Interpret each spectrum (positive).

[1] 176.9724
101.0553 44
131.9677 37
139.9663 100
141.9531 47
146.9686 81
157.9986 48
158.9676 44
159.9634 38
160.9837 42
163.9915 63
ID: Best ion formula, uncertain: CH7O6P2+. A better scan would help confirm this. Much of the strong signal is not assigned to this ion. Elutes at 0.8 min.

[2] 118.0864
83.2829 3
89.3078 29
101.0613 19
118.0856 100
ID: Ion formula C5H12NO2+; adduct and structure open. A better scan would help confirm this. Elutes at 0.9 min.

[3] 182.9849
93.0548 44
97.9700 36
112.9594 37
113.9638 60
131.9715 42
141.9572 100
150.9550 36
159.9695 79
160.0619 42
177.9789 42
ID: Likely inorganic or metal-containing ion. A better scan would help confirm this. Estimated probability 0.78. Elutes at 0.9 min.

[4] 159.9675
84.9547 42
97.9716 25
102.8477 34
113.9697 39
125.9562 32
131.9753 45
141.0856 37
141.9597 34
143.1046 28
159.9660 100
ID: Likely inorganic or metal-containing ion. A better scan would help confirm this. Estimated probability 0.65. Elutes at 0.9 min.

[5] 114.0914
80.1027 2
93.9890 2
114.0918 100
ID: Ion formula C6H12NO+; adduct and structure open. A better scan would help confirm this. Elutes at 1.0 min.

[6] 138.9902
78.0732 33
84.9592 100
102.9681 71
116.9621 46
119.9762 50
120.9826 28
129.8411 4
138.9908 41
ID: Likely inorganic or metal-containing ion. Estimated probability 0.80. Elutes at 1.1 min.

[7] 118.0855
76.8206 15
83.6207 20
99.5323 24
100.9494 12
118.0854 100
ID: Best ion formula, uncertain: C5H12NO2+. A better scan would help confirm this. Elutes at 1.1 min.

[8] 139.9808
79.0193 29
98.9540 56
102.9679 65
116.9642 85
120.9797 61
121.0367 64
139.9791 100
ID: Likely inorganic or metal-containing ion. A better scan would help confirm this. Estimated probability 0.73. Elutes at 1.2 min.

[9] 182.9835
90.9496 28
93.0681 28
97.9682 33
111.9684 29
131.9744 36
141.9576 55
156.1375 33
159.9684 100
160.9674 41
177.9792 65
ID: Likely inorganic or metal-containing ion. A better scan would help confirm this. Estimated probability 0.71. Elutes at 1.2 min.

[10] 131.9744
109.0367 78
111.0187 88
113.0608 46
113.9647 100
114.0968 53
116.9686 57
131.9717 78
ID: Likely inorganic or metal-containing ion. A better scan would help confirm this. Estimated probability 0.66. Elutes at 1.3 min.

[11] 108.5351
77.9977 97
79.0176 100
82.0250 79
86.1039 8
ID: Likely inorganic or metal-containing ion. A better scan would help confirm this. Estimated probability 0.65. Elutes at 1.3 min.

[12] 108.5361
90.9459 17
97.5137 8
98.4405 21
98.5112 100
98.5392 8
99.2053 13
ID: Likely inorganic or metal-containing ion. A better scan would help confirm this. Estimated probability 0.78. Elutes at 1.5 min.

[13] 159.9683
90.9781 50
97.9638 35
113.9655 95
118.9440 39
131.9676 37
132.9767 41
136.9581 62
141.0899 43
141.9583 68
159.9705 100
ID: Best ion formula, uncertain: C4H2NO4S+. A better scan would help confirm this. Much of the strong signal is not assigned to this ion. Elutes at 1.5 min.

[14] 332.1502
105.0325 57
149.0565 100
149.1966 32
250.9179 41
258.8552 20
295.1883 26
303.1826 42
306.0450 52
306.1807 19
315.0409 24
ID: Ion formula C18H22NO5+; adduct and structure open. A better scan would help confirm this. Much of the strong signal is not assigned to this ion. Elutes at 1.7 min.

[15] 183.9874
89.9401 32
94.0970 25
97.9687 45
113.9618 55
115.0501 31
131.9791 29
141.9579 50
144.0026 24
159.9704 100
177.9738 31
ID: Likely inorganic or metal-containing ion. A better scan would help confirm this. Estimated probability 0.78. Elutes at 1.9 min.

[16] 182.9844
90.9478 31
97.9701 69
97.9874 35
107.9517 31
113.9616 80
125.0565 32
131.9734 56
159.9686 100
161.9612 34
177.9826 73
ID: Likely inorganic or metal-containing ion. A better scan would help confirm this. Estimated probability 0.78. Elutes at 2.0 min.

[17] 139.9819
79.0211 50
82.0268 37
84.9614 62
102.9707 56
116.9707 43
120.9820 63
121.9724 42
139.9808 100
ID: Likely inorganic or metal-containing ion. A better scan would help confirm this. Estimated probability 0.75. Elutes at 2.1 min.

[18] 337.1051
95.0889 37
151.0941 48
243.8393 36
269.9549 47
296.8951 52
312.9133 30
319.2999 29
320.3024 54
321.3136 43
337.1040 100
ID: Best ion formula, uncertain: C18H18NaO5+. Another ion of the same compound would help confirm this. Much of the strong signal is not assigned to this ion. Elutes at 2.2 min.

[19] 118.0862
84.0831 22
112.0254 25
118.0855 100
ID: Best ion formula, uncertain: C5H12NO2+. A better scan would help confirm this. Elutes at 2.3 min.

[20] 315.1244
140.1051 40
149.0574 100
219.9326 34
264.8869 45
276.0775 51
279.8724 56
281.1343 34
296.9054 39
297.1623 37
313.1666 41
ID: Best ion formula, uncertain: C18H19O5+. A better scan would help confirm this. Much of the strong signal is not assigned to this ion. Elutes at 2.3 min.

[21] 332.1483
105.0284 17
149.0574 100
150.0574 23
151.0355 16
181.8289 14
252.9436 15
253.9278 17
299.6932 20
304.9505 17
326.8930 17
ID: Best ion formula, uncertain: C18H22NO5+. A better scan would help confirm this. Much of the strong signal is not assigned to this ion. Elutes at 2.6 min.

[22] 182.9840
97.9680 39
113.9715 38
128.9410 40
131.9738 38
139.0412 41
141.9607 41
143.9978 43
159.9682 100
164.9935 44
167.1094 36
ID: Likely inorganic or metal-containing ion. A better scan would help confirm this. Estimated probability 0.75. Elutes at 2.6 min.

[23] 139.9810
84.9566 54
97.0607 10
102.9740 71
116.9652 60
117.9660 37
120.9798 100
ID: Likely inorganic or metal-containing ion. A better scan would help confirm this. Estimated probability 0.69. Elutes at 2.7 min.

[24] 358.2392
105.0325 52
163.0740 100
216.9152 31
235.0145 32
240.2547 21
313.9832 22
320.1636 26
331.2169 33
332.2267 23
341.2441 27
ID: Ranked ion formulas (unconfirmed): C19H36NO3S+ 0.40; C22H32NO3+ 0.15. Elutes at 2.7 min.

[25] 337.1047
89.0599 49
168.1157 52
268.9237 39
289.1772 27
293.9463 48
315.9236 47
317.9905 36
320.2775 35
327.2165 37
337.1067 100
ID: Best ion formula, uncertain: C18H18NaO5+. Another ion of the same compound would help confirm this. Much of the strong signal is not assigned to this ion. Elutes at 2.8 min.

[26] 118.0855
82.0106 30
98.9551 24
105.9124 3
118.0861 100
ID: Best ion formula, uncertain: C5H12NO2+. A better scan would help confirm this. Elutes at 2.9 min.

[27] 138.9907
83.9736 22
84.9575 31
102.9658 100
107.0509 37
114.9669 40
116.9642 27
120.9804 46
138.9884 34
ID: Likely inorganic or metal-containing ion. Estimated probability 0.80. Elutes at 3.2 min.

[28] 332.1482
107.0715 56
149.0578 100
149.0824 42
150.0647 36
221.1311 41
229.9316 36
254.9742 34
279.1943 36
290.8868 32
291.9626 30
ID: Best ion formula, uncertain: C18H22NO5+. A better scan would help confirm this. Much of the strong signal is not assigned to this ion. Elutes at 3.3 min.

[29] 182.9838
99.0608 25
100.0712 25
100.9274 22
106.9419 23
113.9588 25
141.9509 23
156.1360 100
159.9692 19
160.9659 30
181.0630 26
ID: Likely inorganic or metal-containing ion. A better scan would help confirm this. Estimated probability 0.75. Elutes at 3.3 min.

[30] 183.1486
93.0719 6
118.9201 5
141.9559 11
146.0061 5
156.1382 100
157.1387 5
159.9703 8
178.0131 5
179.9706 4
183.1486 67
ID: Likely formula C10H18N2O ([M+H]+, ion C10H19N2O+). A better scan would help confirm this. Estimated probability 0.89. Elutes at 3.4 min.
Annotated peaks: m/z 156.1382 C9H18NO+; m/z 183.1486 C10H19N2O+ (precursor)

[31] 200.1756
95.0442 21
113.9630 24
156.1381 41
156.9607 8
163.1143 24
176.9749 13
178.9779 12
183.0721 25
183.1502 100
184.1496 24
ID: Best ion formula, uncertain: C10H22N3O+. Another ion of the same compound would help confirm this. Elutes at 3.4 min.

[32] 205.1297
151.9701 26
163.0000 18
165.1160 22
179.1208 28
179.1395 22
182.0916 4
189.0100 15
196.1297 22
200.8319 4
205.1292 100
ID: Best ion formula, uncertain: C10H18N2NaO+. A better scan would help confirm this. Elutes at 3.4 min.

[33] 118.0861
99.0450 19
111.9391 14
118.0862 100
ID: Best ion formula, uncertain: C5H12NO2+. A better scan would help confirm this. Elutes at 3.5 min.

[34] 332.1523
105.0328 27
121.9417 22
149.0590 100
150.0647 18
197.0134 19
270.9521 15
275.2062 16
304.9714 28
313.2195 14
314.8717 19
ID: Best ion formula, uncertain: C18H22NO5+. A better scan would help confirm this. Much of the strong signal is not assigned to this ion. Elutes at 3.5 min.

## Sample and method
Mass spectrometer: maXis
Run type: blank
Method: C18 positive ESI, maXis Q-TOF
Data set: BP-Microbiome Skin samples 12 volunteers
